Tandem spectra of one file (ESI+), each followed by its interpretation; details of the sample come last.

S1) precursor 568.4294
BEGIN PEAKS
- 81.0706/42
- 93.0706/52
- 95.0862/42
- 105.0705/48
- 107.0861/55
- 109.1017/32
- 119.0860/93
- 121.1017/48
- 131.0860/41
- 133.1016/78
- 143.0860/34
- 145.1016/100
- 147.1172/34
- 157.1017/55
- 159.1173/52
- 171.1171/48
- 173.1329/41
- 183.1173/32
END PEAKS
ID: Small ions: 173.1329 C13H17+, 171.1171 C13H15+, 157.1017 C12H13+, 143.0860 C11H11+, 131.0860 C10H11+, 119.0860 C9H11+, 109.1017 C8H13+, 107.0861 C8H11+, 105.0705 C8H9+, 95.0862 C7H11+, 93.0706 C7H9+, 81.0706 C6H9+. RT = 8.2 min

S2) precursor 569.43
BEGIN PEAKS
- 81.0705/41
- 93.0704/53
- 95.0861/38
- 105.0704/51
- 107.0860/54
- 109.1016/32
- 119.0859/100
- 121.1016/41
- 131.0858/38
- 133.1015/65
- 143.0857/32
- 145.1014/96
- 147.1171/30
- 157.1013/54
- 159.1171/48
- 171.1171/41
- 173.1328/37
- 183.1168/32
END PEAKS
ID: Small ions: 173.1328 C13H17+, 171.1171 C13H15+, 157.1013 C12H13+, 143.0857 C11H11+, 131.0858 C10H11+, 119.0859 C9H11+, 109.1016 C8H13+, 107.0860 C8H11+, 105.0704 C8H9+, 95.0861 C7H11+, 93.0704 C7H9+, 81.0705 C6H9+. RT = 8.2 min

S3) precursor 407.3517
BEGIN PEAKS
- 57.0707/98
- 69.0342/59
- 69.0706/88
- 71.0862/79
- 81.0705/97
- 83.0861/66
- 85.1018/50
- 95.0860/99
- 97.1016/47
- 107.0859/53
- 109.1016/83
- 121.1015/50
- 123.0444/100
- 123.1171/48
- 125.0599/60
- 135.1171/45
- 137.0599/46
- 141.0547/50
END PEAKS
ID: Small ions: 123.1171 C9H15+, 109.1016 C8H13+, 107.0859 C8H11+, 97.1016 C7H13+, 95.0860 C7H11+, 85.1018 C6H13+, 83.0861 C6H11+, 81.0705 C6H9+, 71.0862 C5H11+, 69.0706 C5H9+, 69.0342 C4H5O+, 57.0707 C4H9+. RT = 8.2 min

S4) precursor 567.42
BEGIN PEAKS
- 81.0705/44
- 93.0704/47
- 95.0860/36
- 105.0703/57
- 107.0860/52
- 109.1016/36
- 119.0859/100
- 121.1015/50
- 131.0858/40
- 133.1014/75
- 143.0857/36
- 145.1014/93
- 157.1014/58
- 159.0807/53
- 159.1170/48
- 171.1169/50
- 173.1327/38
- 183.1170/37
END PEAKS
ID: Small ions: 173.1327 C13H17+, 171.1169 C13H15+, 157.1014 C12H13+, 143.0857 C11H11+, 131.0858 C10H11+, 119.0859 C9H11+, 109.1016 C8H13+, 107.0860 C8H11+, 105.0703 C8H9+, 95.0860 C7H11+, 93.0704 C7H9+, 81.0705 C6H9+. RT = 8.2 min

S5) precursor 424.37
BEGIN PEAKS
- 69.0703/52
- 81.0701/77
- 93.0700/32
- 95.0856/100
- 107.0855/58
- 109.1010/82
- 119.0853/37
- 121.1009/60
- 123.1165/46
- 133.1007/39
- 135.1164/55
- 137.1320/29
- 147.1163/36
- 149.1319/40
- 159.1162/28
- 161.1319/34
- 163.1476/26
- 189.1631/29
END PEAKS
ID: Small ions: 123.1165 C9H15+, 119.0853 C9H11+, 109.1010 C8H13+, 107.0855 C8H11+, 95.0856 C7H11+, 93.0700 C7H9+, 81.0701 C6H9+, 69.0703 C5H9+. RT = 8.2 min

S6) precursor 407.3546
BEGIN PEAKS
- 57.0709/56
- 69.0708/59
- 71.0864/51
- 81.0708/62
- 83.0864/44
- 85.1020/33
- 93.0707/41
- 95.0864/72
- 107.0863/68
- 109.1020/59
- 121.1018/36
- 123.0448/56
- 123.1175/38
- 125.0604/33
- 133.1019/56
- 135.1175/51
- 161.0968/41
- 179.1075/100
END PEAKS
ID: Small ions: 125.0604 C7H9O2+, 123.1175 C9H15+, 123.0448 C7H7O2+, 109.1020 C8H13+, 107.0863 C8H11+, 95.0864 C7H11+, 93.0707 C7H9+, 85.1020 C6H13+, 83.0864 C6H11+, 81.0708 C6H9+, 71.0864 C5H11+, 69.0708 C5H9+, 57.0709 C4H9+. RT = 8.2 min

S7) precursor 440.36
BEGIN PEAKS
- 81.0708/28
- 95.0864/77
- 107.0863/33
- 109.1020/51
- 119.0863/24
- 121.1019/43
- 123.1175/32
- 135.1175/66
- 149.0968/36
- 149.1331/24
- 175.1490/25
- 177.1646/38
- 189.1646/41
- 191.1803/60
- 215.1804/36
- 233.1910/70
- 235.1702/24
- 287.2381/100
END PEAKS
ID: Small ions: 149.1331 C11H17+, 149.0968 C10H13O+, 123.1175 C9H15+, 119.0863 C9H11+, 109.1020 C8H13+, 107.0863 C8H11+, 95.0864 C7H11+, 81.0708 C6H9+. RT = 8.2 min

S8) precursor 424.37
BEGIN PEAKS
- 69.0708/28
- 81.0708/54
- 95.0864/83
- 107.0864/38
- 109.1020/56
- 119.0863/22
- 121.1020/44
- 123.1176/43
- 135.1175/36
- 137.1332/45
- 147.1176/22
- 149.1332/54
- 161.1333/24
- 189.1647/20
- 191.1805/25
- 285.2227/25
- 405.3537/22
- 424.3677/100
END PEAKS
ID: Small ions: 161.1333 C12H17+, 149.1332 C11H17+, 137.1332 C10H17+, 123.1176 C9H15+, 119.0863 C9H11+, 109.1020 C8H13+, 107.0864 C8H11+, 95.0864 C7H11+, 81.0708 C6H9+, 69.0708 C5H9+. RT = 8.2 min

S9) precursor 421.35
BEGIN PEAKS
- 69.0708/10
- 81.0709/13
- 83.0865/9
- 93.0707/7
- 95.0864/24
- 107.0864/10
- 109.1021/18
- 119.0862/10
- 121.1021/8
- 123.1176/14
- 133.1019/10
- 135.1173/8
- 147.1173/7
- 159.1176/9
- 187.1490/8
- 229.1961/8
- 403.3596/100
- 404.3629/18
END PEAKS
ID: Small ions: 123.1176 C9H15+, 119.0862 C9H11+, 109.1021 C8H13+, 107.0864 C8H11+, 95.0864 C7H11+, 93.0707 C7H9+, 83.0865 C6H11+, 81.0709 C6H9+, 69.0708 C5H9+. RT = 8.2 min

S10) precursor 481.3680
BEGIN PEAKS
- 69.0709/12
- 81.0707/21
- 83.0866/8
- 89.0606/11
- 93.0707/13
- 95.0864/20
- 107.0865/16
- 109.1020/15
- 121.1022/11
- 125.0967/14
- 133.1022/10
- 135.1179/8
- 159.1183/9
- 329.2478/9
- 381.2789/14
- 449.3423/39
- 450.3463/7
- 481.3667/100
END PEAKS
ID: Small ions: 125.0967 C8H13O+, 109.1020 C8H13+, 107.0865 C8H11+, 95.0864 C7H11+, 93.0707 C7H9+, 89.0606 C4H9O2+, 83.0866 C6H11+, 81.0707 C6H9+, 69.0709 C5H9+. Commonly read as 89.0606 (polyethylene glycol unit), though other structures fit. RT = 8.2 min

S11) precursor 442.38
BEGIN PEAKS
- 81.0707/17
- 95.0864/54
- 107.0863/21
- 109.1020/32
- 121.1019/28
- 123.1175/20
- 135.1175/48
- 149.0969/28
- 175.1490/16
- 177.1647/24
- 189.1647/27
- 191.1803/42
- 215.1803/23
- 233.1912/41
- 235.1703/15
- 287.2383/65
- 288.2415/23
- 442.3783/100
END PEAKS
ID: Small ions: 149.0969 C10H13O+, 123.1175 C9H15+, 109.1020 C8H13+, 107.0863 C8H11+, 95.0864 C7H11+, 81.0707 C6H9+. RT = 8.3 min

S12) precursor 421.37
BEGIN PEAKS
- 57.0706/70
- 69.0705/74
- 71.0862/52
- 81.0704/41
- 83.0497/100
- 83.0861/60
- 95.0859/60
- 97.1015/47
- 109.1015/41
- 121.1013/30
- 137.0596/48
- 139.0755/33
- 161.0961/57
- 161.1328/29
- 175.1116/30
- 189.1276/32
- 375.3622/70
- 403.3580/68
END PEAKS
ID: Small ions: 161.1328 C12H17+, 109.1015 C8H13+, 97.1015 C7H13+, 95.0859 C7H11+, 83.0861 C6H11+, 81.0704 C6H9+, 71.0862 C5H11+, 69.0705 C5H9+, 57.0706 C4H9+. RT = 8.3 min

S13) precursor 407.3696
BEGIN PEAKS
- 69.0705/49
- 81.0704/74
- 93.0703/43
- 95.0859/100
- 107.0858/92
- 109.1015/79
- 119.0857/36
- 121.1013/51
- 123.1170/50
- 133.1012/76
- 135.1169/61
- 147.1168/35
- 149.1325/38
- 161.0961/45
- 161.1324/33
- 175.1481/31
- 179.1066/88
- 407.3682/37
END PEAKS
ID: Small ions: 161.1324 C12H17+, 149.1325 C11H17+, 123.1170 C9H15+, 119.0857 C9H11+, 109.1015 C8H13+, 107.0858 C8H11+, 95.0859 C7H11+, 93.0703 C7H9+, 81.0704 C6H9+, 69.0705 C5H9+. RT = 8.3 min

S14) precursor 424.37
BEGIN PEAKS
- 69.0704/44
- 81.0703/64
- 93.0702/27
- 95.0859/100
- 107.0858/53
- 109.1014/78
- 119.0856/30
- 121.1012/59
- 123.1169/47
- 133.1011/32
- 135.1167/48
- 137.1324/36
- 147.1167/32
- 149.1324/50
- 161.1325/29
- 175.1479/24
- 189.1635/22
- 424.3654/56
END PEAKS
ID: Small ions: 161.1325 C12H17+, 149.1324 C11H17+, 137.1324 C10H17+, 123.1169 C9H15+, 119.0856 C9H11+, 109.1014 C8H13+, 107.0858 C8H11+, 95.0859 C7H11+, 93.0702 C7H9+, 81.0703 C6H9+, 69.0704 C5H9+. RT = 8.3 min

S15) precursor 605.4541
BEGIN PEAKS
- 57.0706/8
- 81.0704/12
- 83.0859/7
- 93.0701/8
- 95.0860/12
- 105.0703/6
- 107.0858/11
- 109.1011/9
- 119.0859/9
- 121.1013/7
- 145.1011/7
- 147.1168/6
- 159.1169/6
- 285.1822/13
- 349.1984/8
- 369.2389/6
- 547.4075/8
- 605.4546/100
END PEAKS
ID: Small ions: 119.0859 C9H11+, 109.1011 C8H13+, 107.0858 C8H11+, 105.0703 C8H9+, 95.0860 C7H11+, 93.0701 C7H9+, 83.0859 C6H11+, 81.0704 C6H9+, 57.0706 C4H9+. RT = 8.3 min

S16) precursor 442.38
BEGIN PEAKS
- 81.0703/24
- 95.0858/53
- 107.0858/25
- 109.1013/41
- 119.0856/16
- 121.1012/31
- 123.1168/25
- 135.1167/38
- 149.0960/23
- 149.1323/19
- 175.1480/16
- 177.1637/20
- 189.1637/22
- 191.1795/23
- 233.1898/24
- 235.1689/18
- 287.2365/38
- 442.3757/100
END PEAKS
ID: Small ions: 149.1323 C11H17+, 123.1168 C9H15+, 119.0856 C9H11+, 109.1013 C8H13+, 107.0858 C8H11+, 95.0858 C7H11+, 81.0703 C6H9+. RT = 8.3 min

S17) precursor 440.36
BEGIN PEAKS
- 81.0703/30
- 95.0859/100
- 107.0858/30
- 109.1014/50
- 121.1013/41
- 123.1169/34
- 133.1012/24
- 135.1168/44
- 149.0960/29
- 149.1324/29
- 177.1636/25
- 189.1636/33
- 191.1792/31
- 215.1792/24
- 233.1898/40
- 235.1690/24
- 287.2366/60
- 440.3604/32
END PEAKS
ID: Tentative composition C30H47O2+. What was isolated is the M+1 isotope of that ion. RT = 8.3 min

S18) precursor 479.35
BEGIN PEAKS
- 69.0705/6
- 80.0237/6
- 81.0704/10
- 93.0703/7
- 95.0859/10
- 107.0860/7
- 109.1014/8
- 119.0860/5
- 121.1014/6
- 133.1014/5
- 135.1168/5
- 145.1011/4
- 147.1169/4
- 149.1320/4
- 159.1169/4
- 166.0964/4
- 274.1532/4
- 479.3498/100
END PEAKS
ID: Small ions: 119.0860 C9H11+, 109.1014 C8H13+, 107.0860 C8H11+, 95.0859 C7H11+, 93.0703 C7H9+, 81.0704 C6H9+, 80.0237 C3H2N3+, 69.0705 C5H9+. RT = 8.3 min

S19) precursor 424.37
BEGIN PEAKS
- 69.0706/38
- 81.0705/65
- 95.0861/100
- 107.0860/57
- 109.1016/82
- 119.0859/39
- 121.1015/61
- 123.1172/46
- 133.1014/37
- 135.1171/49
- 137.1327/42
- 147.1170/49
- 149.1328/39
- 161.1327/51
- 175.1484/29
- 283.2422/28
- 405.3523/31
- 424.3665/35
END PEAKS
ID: Small ions: 161.1327 C12H17+, 149.1328 C11H17+, 137.1327 C10H17+, 123.1172 C9H15+, 119.0859 C9H11+, 109.1016 C8H13+, 107.0860 C8H11+, 95.0861 C7H11+, 81.0705 C6H9+, 69.0706 C5H9+. RT = 8.4 min

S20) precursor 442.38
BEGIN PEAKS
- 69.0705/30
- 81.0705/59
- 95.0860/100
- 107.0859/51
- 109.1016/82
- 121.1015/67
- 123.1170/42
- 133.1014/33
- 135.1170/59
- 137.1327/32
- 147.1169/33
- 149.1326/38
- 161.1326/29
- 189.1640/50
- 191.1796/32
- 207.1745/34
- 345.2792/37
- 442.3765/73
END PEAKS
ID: Small ions: 161.1326 C12H17+, 149.1326 C11H17+, 137.1327 C10H17+, 123.1170 C9H15+, 109.1016 C8H13+, 107.0859 C8H11+, 95.0860 C7H11+, 81.0705 C6H9+, 69.0705 C5H9+. RT = 8.4 min

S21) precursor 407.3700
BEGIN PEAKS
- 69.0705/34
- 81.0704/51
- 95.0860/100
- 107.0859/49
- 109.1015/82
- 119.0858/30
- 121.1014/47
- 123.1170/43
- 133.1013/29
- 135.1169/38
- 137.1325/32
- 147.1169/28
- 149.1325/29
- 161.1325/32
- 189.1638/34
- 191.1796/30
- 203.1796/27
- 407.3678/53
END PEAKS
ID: Small ions: 161.1325 C12H17+, 149.1325 C11H17+, 137.1325 C10H17+, 123.1170 C9H15+, 119.0858 C9H11+, 109.1015 C8H13+, 107.0859 C8H11+, 95.0860 C7H11+, 81.0704 C6H9+, 69.0705 C5H9+. RT = 8.4 min

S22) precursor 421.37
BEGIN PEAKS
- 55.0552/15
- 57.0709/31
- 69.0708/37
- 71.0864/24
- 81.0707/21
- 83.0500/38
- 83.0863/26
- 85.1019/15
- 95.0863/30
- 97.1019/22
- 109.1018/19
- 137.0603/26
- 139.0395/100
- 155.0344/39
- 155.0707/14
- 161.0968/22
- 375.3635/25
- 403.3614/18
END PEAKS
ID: Small ions: 109.1018 C8H13+, 97.1019 C7H13+, 95.0863 C7H11+, 85.1019 C6H13+, 83.0863 C6H11+, 83.0500 C5H7O+, 81.0707 C6H9+, 71.0864 C5H11+, 69.0708 C5H9+, 57.0709 C4H9+, 55.0552 C4H7+. RT = 8.4 min

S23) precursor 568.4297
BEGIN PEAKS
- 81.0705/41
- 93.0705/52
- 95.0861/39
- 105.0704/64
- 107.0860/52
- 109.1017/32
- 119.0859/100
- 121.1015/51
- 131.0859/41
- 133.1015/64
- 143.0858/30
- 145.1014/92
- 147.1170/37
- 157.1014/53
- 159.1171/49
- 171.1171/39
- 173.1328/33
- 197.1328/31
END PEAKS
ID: Small ions: 173.1328 C13H17+, 171.1171 C13H15+, 157.1014 C12H13+, 143.0858 C11H11+, 131.0859 C10H11+, 119.0859 C9H11+, 109.1017 C8H13+, 107.0860 C8H11+, 105.0704 C8H9+, 95.0861 C7H11+, 93.0705 C7H9+, 81.0705 C6H9+. RT = 8.4 min

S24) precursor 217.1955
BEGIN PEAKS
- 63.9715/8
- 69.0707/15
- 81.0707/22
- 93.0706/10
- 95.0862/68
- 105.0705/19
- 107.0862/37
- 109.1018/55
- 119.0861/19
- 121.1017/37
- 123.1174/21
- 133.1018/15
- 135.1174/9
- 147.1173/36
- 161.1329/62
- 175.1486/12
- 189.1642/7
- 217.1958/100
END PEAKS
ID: The ion at 109.1018 would be the monomer if this is a proton-bound dimer. Small ions: 161.1329 C12H17+, 123.1174 C9H15+, 119.0861 C9H11+, 109.1018 C8H13+, 107.0862 C8H11+, 105.0705 C8H9+, 95.0862 C7H11+, 93.0706 C7H9+, 81.0707 C6H9+, 69.0707 C5H9+. RT = 8.4 min

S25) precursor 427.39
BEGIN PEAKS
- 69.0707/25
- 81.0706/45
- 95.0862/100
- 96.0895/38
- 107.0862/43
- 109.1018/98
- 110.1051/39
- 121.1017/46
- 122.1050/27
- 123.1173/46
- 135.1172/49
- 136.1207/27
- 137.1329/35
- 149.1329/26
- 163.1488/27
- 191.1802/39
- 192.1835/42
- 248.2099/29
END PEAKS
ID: Small ions: 163.1488 C12H19+, 149.1329 C11H17+, 137.1329 C10H17+, 123.1173 C9H15+, 109.1018 C8H13+, 107.0862 C8H11+, 95.0862 C7H11+, 81.0706 C6H9+, 69.0707 C5H9+. RT = 8.4 min

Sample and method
Organism: Euphorbiaceae
Acquired on: Q-Exactive Plus
Preparation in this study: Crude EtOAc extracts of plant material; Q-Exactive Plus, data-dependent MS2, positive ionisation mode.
Run details: setting: New Caledonia; material: plant crude extract; method: Q-Exactive Plus, ddMS2, positive mode; extract: ethyl acetate
Dataset: New Caledonian Euphorbiaceae part1
Keywords: euphorbiaceae, new-caledonia
Accession: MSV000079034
